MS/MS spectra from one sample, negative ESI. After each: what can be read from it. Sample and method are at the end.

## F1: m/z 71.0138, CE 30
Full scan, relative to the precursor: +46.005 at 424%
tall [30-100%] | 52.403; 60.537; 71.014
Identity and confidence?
Ion formula C3H3O2-; adduct and structure open. May be an in-source fragment. Eluted at 7.0 min.

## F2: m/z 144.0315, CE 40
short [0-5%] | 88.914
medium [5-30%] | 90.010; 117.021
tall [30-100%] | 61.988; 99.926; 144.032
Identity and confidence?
Ion formula probably C6H2N5-. Some main peaks are unassigned, so the spectrum may be mixed. The spectrum may be mixed. Eluted at 7.0 min.

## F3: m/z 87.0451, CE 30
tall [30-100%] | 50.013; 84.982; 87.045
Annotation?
Ion formula probably C4H7O2-. May be an in-source fragment. Eluted at 7.0 min.

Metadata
Mass spectrometer: Thermo Orbitrap Exploris 120
Run type: pooled QC
This injection: material: Colon; chromatography: HILIC; Atlantis Premier BEH Z-HILIC Column (2.1 × 100 mm, 1.7 μm)
Title: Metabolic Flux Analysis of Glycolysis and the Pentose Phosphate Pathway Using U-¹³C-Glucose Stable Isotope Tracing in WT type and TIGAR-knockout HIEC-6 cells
